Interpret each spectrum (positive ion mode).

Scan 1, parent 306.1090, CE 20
167.0566 <9>;
208.0144 <5>;
233.0924 <12>;
241.0250 <14>;
241.9845 <6>;
243.9919 <10>;
245.0925 <46> (C13H13N2O3+);
259.9953 <22>;
260.1035 <396> (C13H14N3O3+);
261.0875 <9>;
262.0139 <8>;
262.1193 <29> (C13H16N3O3+);
265.0020 <14>;
283.0115 <144>;
283.0464 <15>;
284.0108 <6>;
301.0222 <29>;
306.1090 <999> (precursor)
Assignment: Likely formula C14H15N3O5 ([M+H]+, ion C14H16N3O5+). Estimated probability 0.71.

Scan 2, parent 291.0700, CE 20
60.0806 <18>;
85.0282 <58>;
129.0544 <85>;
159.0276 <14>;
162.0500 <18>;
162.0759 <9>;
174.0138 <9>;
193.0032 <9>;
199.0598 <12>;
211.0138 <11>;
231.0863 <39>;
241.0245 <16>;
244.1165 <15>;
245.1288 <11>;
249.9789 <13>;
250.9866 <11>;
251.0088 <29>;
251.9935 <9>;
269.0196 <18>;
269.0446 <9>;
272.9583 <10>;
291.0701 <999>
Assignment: Ion formula probably C10H12N4NaO5+. This scan alone may not settle the call.

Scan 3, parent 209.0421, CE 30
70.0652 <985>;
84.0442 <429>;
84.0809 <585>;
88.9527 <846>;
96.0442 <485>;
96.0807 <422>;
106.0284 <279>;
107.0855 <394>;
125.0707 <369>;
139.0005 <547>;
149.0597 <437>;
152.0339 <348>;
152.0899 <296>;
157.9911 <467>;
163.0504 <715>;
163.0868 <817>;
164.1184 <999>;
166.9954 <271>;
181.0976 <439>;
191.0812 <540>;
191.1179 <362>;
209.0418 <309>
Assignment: Precursor loses C3H6 to 166.9954.

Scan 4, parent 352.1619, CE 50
72.0808 <26>;
77.0416 <14>;
82.0654 <48> (C5H8N+);
83.0606 <51> (C4H7N2+);
84.0808 <16>;
85.0285 <10>;
85.0399 <56> (C3H5N2O+);
93.0449 <41> (C5H5N2+);
95.0606 <56> (C5H7N2+);
99.0919 <174> (C5H11N2+);
110.0714 <999> (C5H8N3+);
127.0867 <508> (C6H11N2O+);
155.0814 <31>;
156.0769 <96> (C6H10N3O2+);
161.0470 <12>;
174.0789 <36>;
175.0868 <36>;
176.0707 <41> (C10H10NO2+);
197.0923 <79> (C9H13N2O3+);
220.1194 <15>
Assignment: Ion formula probably C15H22N5O5+. Estimated probability 0.66.

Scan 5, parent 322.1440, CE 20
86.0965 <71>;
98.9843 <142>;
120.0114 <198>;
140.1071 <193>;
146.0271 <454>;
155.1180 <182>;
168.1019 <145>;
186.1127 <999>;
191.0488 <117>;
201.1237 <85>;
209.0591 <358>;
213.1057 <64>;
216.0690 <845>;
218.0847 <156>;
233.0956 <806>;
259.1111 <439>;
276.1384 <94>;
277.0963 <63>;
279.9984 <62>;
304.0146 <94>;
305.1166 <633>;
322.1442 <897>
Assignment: Precursor loses NH3 to 305.1166. Formula candidates: C12H24N3O5S+, score 0.82. The first would be C12H23N3O5S as [M+H]+. Under C12H24N3O5S+: main product ions: 305.1166 C12H21N2O5S+, 276.1384 C11H22N3O3S+, 259.1111 C11H19N2O3S+, 233.0956 C9H17N2O3S+, 218.0847 C9H16NO3S+, 216.0690 C9H14NO3S+, 213.1057 C10H17N2OS+, 209.0591 C6H13N2O4S+, 201.1237 C9H17N2O3+, 191.0488 C6H11N2O3S+, 186.1127 C9H16NO3+, 168.1019 C9H14NO2+, 155.1180 C8H15N2O+, 146.0271 C5H8NO2S+, 140.1071 C8H14NO+, 120.0114 C3H6NO2S+, 86.0965 C5H12N+.

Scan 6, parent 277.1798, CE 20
136.0618 <16>;
157.0285 <37>;
159.0077 <18>;
173.9721 <15>;
175.0392 <39>;
177.0183 <15>;
202.1214 <15>;
207.0543 <27>;
212.9708 <17>;
214.1078 <29>;
221.1175 <48> (C13H17O3+);
229.1087 <16>;
230.1164 <32>;
230.9814 <29>;
231.1376 <15> (C15H19O2+);
231.1742 <18> (C16H23O+);
233.0694 <47>;
235.1695 <356> (C15H23O2+);
251.0804 <14>;
254.9637 <25>;
259.1696 <20> (C17H23O2+);
277.1801 <999> (precursor)
Assignment: Ion formula probably C17H25O3+. Estimated probability 0.89.

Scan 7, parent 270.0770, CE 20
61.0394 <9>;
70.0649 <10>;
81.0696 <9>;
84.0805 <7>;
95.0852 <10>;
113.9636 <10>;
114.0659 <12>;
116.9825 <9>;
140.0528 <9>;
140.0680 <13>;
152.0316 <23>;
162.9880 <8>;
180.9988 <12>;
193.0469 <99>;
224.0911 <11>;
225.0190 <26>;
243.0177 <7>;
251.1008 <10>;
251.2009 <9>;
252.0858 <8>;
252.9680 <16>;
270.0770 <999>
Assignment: Precursor loses C2H7N to 225.0190. Low-mass fragments fit 114.0659 C4H8N3O+, 84.0805 C5H10N+, 70.0649 C4H8N+.

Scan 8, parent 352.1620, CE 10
110.0713 <6> (C5H8N3+);
156.0770 <35> (C6H10N3O2+);
176.0707 <6> (C10H10NO2+);
189.0287 <6>;
306.1561 <5> (C14H20N5O3+);
308.0700 <14>;
311.0330 <9>;
311.0663 <17>;
324.0688 <6>;
329.3237 <12>;
334.1514 <31> (C15H20N5O4+);
352.1625 <999> (precursor)
Assignment: Ion formula probably C15H22N5O5+. Estimated probability 0.59.

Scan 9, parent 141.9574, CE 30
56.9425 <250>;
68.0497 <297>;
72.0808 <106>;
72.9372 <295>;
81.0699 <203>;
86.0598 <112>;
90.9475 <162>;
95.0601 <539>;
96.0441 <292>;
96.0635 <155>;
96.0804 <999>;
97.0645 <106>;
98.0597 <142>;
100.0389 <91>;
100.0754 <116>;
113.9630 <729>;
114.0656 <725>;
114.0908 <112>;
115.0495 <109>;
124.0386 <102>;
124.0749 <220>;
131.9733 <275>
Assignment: Precursor loses CO to 113.9630.

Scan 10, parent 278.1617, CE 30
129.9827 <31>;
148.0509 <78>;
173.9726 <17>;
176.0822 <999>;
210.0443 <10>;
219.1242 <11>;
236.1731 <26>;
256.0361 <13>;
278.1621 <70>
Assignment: No annotation.

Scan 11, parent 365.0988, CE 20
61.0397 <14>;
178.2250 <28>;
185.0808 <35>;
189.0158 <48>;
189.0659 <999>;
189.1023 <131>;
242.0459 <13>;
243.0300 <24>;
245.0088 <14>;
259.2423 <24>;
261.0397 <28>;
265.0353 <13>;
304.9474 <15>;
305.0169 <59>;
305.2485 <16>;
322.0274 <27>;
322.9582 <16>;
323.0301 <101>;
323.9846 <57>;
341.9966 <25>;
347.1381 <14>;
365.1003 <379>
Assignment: Precursor loses C6H8O6 to 189.0659. Formula candidates: C16H17N2O8+, score 0.32.

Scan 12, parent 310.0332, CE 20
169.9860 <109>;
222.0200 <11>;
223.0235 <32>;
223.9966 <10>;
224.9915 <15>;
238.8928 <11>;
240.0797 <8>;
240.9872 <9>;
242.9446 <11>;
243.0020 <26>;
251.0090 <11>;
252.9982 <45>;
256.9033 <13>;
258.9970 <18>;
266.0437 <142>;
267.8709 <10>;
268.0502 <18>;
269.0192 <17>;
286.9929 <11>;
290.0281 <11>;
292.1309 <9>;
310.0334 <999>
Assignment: Precursor loses CO2 to 266.0437.

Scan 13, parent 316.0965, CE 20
100.0218 <56> (C4H6NS+);
106.0865 <10>;
140.0709 <386> (C7H10NO2+);
156.0769 <15>;
160.0607 <27>;
187.1117 <11>;
188.1152 <31>;
203.0488 <999> (C7H11N2O3S+);
213.0695 <428> (C9H13N2O2S+);
230.0112 <13>;
248.9819 <10>;
255.9922 <45>;
256.1014 <37>;
270.1941 <15>;
274.0025 <26>;
280.0457 <18>;
287.9681 <19>;
292.9726 <37>;
298.0577 <17>;
298.1123 <68>;
316.0974 <357> (precursor)
Assignment: Likely formula C12H17N3O5S ([M+H]+, ion C12H18N3O5S+). Estimated probability 0.84.

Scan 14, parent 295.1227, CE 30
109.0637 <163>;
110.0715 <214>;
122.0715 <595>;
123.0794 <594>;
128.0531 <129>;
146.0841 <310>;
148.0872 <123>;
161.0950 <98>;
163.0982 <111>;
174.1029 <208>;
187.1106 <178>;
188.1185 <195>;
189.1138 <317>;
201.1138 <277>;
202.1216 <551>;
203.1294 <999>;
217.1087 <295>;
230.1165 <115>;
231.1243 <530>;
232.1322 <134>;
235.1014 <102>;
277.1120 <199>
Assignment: Precursor loses H2O to 277.1120, C2H4O2 to 235.1014. Formula candidates: C13H19N4O2S+, score 0.90. The first would be C13H18N4O2S as [M+H]+. Under C13H19N4O2S+: assigned ions: 277.1120 C13H17N4OS+, 235.1014 C11H15N4S+, 231.1243 C12H15N4O+, 217.1087 C11H13N4O+, 203.1294 C11H15N4+, 201.1138 C11H13N4+, 189.1138 C10H13N4+, 188.1185 C11H14N3+, 174.1029 C10H12N3+, 163.0982 C8H11N4+, 148.0872 C8H10N3+, 128.0531 C6H10NS+, 122.0715 C6H8N3+, 110.0715 C5H8N3+.

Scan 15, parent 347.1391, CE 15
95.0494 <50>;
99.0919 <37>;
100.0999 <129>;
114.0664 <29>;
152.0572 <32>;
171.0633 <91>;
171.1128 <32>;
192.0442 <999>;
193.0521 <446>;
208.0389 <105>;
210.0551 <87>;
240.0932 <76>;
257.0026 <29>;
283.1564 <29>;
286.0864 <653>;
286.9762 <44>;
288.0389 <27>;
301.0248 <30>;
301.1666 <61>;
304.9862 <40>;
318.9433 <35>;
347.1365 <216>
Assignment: Formula candidates: C21H19N2O3+, score 0.57. Under C21H19N2O3+: main product ions: 286.0864 C19H12NO2+, 210.0551 C13H8NO2+, 95.0494 C6H7O+.

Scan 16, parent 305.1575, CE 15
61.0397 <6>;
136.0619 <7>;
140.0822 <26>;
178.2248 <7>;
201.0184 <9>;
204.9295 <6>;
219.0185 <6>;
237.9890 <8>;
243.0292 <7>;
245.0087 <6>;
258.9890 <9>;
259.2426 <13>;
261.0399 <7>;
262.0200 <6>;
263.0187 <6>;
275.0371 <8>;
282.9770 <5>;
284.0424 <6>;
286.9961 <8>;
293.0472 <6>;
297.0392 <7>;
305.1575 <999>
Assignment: Low-mass fragments fit 140.0822 C6H10N3O+.

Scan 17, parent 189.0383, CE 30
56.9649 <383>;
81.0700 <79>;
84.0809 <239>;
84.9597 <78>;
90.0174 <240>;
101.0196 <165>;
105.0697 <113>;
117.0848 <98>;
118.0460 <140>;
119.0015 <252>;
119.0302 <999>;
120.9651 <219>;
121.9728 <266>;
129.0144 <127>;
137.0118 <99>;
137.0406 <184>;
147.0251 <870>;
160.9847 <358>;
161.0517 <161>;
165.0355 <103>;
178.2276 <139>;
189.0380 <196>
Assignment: Unassigned.

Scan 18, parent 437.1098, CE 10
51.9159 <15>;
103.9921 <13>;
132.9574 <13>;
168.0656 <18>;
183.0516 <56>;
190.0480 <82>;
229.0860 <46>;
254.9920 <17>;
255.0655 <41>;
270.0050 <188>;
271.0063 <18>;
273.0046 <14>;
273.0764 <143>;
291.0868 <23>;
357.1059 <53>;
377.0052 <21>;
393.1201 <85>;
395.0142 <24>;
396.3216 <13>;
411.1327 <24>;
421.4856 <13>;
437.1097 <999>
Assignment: Precursor loses CO2 to 393.1201. Low-mass fragments fit 168.0656 C8H10NO3+.

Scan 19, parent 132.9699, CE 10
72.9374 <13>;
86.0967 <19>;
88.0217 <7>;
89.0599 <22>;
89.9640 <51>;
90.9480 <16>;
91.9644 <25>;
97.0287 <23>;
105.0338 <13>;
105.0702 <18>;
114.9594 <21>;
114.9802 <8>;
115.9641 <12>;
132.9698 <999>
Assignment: Probably not a sample metabolite as such: iron adduct ion, FeCH5N2O2+. Estimated probability 0.97.

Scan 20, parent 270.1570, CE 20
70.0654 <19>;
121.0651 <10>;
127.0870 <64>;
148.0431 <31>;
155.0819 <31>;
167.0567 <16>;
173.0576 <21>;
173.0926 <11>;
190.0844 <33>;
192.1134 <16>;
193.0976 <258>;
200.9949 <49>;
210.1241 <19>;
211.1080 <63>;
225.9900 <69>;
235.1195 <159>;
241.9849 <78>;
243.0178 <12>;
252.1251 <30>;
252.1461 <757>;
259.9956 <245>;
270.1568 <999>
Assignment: Precursor loses H2O to 252.1461, H2O + NH3 to 235.1195. Low-mass fragments fit 127.0870 C6H11N2O+.

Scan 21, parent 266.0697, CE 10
126.0222 <68> (C2H8NO3S+);
130.0499 <18> (C5H8NO3+);
162.0224 <70> (C5H8NO3S+);
167.0567 <75>;
177.0220 <214> (C6H9O4S+);
180.0325 <27> (C5H10NO4S+);
186.9985 <12>;
212.0379 <16>;
220.0641 <131> (C8H14NO4S+);
230.0484 <109> (C9H12NO4S+);
238.9866 <118>;
239.9948 <24>;
242.9819 <16>;
242.9988 <15>;
243.0176 <56>;
248.0591 <425> (C9H14NO5S+);
248.9891 <166>;
249.0431 <268> (C9H13O6S+);
256.9971 <87>;
260.9922 <16>;
261.0286 <21>;
266.0696 <999> (precursor)
Assignment: Ion formula probably C9H16NO6S+. Estimated probability 0.88.

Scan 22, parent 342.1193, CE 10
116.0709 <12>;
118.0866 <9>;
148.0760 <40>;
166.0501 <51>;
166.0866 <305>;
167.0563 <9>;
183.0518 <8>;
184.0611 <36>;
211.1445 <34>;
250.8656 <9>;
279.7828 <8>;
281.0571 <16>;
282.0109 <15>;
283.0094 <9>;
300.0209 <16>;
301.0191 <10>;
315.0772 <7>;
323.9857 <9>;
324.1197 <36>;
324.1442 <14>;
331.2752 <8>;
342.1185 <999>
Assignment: Precursor loses C6H8O6 to 166.0866. Low-mass fragments fit 166.0866 C9H12NO2+. Formula candidates: C15H20NO8+, score 0.16.

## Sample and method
Organism listed for the study: Homo sapiens
Dataset: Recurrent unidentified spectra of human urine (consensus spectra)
